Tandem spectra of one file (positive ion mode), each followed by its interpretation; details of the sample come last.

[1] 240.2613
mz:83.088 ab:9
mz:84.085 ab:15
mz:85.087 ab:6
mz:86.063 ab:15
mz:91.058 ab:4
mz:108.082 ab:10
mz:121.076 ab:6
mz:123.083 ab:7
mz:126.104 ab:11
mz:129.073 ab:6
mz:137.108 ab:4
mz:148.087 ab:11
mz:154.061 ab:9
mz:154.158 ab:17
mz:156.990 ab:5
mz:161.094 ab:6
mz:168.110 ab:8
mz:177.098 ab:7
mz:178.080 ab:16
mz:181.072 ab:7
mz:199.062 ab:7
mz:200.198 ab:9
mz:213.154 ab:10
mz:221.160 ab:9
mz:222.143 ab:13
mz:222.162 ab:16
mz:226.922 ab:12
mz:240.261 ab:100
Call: Formula: undetermined. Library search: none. RT 618 s. Collision energy 15.

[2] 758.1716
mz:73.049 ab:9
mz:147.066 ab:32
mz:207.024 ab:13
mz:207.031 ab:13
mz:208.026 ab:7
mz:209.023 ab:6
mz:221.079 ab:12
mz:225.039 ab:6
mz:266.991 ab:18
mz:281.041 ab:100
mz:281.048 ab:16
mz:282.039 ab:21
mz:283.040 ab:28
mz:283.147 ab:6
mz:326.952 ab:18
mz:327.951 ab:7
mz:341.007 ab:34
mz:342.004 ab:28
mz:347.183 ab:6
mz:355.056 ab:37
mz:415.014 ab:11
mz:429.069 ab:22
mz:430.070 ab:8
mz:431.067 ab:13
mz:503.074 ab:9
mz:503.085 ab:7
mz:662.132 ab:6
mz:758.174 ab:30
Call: Formula candidates: C31H36NO21+ 0.27. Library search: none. RT 623 s. Collision energy 15.

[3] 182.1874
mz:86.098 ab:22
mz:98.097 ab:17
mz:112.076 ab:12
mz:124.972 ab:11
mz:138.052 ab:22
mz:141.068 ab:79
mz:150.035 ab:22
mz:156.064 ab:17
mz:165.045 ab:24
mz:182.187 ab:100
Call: Formula: undetermined. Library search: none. RT 607 s. Collision energy 15.

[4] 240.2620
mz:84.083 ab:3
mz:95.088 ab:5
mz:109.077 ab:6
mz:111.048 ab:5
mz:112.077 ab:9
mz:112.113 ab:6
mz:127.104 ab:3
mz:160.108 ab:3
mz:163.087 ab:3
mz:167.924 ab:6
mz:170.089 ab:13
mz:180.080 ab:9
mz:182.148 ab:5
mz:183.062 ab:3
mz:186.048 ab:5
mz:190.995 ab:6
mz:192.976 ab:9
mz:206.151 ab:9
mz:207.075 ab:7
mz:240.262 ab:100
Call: Formula: undetermined. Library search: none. RT 619 s. Collision energy 15.

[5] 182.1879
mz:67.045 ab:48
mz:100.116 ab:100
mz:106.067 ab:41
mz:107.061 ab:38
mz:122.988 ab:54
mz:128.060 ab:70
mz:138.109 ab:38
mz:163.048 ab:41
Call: Tentative composition C12H24N+. A better scan would help confirm this. Much of the strong signal is not assigned to this ion. RT 615 s. Collision energy 15.

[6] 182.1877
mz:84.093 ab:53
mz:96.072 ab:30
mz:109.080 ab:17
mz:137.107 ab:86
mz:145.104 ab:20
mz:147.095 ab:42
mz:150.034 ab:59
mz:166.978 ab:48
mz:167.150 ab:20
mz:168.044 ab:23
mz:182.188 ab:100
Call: Tentative composition C12H24N+. A better scan would help confirm this. Much of the strong signal is not assigned to this ion. RT 611 s. Collision energy 15.

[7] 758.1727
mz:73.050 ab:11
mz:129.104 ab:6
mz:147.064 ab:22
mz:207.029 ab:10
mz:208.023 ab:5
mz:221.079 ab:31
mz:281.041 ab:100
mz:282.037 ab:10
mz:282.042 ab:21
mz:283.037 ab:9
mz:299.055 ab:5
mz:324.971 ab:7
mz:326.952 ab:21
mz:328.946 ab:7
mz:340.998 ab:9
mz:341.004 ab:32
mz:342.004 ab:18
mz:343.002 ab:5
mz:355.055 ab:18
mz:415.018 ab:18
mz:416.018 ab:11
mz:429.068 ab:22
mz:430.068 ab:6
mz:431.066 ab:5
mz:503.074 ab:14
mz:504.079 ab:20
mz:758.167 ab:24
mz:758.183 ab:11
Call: Formula candidates: C31H36NO21+ 0.33. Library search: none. RT 605 s. Collision energy 15.

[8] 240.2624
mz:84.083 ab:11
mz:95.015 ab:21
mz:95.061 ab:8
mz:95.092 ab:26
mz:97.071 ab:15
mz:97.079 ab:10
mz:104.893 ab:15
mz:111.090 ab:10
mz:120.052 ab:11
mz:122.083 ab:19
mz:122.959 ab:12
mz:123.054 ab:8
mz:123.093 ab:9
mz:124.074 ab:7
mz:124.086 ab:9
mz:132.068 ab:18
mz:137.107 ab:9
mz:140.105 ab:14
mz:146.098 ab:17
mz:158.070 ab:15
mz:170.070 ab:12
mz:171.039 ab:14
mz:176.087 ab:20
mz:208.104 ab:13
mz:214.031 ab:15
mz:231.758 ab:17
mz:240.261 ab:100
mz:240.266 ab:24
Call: Formula: undetermined. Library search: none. RT 613 s. Collision energy 15.

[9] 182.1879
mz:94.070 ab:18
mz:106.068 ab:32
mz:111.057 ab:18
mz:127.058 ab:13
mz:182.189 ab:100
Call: Tentative composition C12H24N+. A better scan would help confirm this. RT 616 s. Collision energy 15.

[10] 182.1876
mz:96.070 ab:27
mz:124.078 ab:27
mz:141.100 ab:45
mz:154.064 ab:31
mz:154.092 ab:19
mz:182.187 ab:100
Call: Tentative composition C12H24N+. A better scan would help confirm this. Much of the strong signal is not assigned to this ion. RT 620 s. Collision energy 15.

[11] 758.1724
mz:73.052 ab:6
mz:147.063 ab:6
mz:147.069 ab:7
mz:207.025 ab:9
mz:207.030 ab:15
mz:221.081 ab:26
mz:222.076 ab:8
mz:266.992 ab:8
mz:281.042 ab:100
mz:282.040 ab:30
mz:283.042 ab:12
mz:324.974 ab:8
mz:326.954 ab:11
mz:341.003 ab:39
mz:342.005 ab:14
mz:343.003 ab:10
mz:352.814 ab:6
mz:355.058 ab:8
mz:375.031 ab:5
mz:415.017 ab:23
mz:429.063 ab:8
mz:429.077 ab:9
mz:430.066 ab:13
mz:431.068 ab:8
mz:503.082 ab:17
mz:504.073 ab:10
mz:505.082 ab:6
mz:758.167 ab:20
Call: Formula: undetermined. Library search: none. RT 627 s. Collision energy 15.

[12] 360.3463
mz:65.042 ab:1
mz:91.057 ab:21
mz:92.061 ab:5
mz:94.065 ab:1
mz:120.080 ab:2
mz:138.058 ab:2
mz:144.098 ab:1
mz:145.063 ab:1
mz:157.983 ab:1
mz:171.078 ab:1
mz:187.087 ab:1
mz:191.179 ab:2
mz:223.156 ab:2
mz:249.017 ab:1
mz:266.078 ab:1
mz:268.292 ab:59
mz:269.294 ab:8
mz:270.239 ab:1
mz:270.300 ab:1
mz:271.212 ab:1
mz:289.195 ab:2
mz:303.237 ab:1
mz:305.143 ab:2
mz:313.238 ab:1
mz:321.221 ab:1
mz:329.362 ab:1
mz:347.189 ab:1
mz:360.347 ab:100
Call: Tentative composition C21H46NO3+. The call may need more than this one scan. RT 606 s. Collision energy 15.

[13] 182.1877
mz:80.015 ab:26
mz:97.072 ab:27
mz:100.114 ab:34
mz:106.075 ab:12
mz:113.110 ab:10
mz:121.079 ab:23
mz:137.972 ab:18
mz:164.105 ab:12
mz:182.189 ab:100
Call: Tentative composition C12H24N+. A better scan would help confirm this. Much of the strong signal is not assigned to this ion. RT 626 s. Collision energy 15.

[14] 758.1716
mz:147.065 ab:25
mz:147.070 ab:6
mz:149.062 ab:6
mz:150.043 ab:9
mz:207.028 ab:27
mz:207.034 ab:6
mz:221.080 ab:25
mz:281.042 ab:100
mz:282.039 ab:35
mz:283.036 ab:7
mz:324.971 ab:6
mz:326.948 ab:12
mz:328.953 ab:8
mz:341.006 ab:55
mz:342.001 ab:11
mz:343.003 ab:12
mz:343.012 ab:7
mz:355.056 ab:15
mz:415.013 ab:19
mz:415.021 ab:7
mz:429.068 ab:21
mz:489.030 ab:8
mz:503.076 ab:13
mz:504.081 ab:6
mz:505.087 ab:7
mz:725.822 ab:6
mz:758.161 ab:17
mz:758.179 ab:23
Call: Formula candidates: C31H37NO19P+ 0.27. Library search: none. RT 621 s. Collision energy 15.

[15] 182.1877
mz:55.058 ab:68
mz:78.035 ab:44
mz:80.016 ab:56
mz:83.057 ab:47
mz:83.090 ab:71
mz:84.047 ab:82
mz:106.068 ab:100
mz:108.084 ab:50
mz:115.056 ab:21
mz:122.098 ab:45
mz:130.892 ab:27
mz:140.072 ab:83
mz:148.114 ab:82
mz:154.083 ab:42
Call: Tentative composition C12H24N+. A better scan would help confirm this. Much of the strong signal is not assigned to this ion. RT 612 s. Collision energy 15.

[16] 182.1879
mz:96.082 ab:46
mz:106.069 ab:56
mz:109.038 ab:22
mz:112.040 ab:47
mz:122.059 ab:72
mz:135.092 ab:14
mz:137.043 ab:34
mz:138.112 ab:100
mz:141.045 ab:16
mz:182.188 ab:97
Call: Tentative composition C12H24N+. A better scan would help confirm this. Much of the strong signal is not assigned to this ion. RT 618 s. Collision energy 15.

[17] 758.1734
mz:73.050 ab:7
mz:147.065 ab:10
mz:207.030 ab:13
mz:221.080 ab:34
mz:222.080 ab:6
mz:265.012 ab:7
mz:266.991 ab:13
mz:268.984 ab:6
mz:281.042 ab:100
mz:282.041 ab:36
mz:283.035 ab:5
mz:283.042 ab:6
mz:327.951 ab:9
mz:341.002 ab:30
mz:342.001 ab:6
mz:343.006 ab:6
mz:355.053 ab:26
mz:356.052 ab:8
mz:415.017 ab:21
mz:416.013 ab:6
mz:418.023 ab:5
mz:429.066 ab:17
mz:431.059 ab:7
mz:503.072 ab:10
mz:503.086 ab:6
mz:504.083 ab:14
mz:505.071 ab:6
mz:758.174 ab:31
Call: Formula candidates: C31H36NO21+ 0.41; C38H32NO16+ 0.26. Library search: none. RT 624 s. Collision energy 15.

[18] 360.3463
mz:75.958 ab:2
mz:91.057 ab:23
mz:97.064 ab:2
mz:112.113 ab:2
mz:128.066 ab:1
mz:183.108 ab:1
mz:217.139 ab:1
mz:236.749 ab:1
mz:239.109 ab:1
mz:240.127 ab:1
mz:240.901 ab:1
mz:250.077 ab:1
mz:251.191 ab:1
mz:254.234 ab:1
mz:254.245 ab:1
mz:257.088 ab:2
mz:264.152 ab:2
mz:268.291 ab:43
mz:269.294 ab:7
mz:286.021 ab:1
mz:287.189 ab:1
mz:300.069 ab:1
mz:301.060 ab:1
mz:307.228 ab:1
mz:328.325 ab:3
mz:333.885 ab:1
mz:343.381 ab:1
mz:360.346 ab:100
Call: Tentative composition C21H46NO3+. The call may need more than this one scan. RT 606 s. Collision energy 15.

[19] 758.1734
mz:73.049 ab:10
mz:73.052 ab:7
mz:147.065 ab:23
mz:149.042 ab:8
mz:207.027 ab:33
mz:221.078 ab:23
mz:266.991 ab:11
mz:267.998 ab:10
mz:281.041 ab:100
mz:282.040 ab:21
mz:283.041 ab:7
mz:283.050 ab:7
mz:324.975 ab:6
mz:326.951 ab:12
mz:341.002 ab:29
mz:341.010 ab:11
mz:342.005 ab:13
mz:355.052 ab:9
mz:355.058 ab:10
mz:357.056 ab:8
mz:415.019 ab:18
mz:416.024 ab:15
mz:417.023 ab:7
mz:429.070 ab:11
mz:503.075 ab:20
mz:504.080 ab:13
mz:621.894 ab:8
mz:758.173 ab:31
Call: Formula candidates: C31H36NO21+ 0.28. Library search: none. RT 625 s. Collision energy 15.

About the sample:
Acquired on: Waters SYNAPT G2-S
